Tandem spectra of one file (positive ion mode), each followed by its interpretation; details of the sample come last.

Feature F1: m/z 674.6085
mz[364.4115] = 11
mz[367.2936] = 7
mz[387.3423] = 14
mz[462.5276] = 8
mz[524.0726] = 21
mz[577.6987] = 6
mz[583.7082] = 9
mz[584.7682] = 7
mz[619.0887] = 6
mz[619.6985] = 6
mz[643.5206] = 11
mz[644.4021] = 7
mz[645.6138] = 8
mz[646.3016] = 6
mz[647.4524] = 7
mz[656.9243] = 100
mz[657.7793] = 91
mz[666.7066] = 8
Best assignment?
Best ion formula, uncertain: C43H80NO4+. Another ion of the same compound would help confirm this. Retention 62.8 min.

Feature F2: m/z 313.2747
mz[91.0547] = 1 = C7H7+
mz[95.0857] = 12 = C7H11+
mz[97.1013] = 3 = C7H13+
mz[103.0755] = 2 = C5H11O2+
mz[109.1013] = 7 = C8H13+
mz[111.0439] = 1 = C6H7O2+
mz[111.1166] = 1 = C8H15+
mz[117.0909] = 1 = C6H13O2+
mz[123.1168] = 4 = C9H15+
mz[125.1325] = 1 = C9H17+
mz[137.1325] = 2 = C10H17+
mz[151.1478] = 1 = C11H19+
mz[165.1643] = 1 = C12H21+
mz[221.2257] = 1 = C16H29+ (loss of C3H8O3)
mz[239.2367] = 5 = C16H31O+ (loss of C3H6O2)
mz[257.2474] = 13 = C16H33O2+ (loss of C3H4O)
mz[295.2444] = 1
mz[313.2737] = 100 = C19H37O3+ (precursor)
Identity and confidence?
Probably MG 16:0, C19H38O4, as [M+H-H2O]+. Retention 62.9 min.

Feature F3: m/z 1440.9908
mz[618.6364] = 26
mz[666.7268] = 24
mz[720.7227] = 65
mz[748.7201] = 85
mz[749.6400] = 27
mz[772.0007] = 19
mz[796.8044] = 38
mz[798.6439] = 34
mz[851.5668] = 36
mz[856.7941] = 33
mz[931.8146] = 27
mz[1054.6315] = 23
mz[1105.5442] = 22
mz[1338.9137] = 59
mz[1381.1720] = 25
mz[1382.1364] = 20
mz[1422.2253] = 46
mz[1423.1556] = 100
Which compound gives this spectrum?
Best ion formula, uncertain: C79H144NO17P2+. Much of the strong signal is not assigned to this ion. Retention 63.0 min.

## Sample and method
Source: Homo sapiens
Mass spectrometer: LTQ Orbitrap Velos
Study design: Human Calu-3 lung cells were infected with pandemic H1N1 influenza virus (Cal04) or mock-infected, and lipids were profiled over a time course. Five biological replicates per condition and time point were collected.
Time: 7 h
Extract: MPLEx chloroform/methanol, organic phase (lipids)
Material: cultured lung cells, lipid extract
Method: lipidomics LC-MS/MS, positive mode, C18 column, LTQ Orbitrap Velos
Treatment: mock infection
Strain: Calu-3
Dataset: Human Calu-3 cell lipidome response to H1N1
Keywords: omics, lipidomics, H7N9
Repository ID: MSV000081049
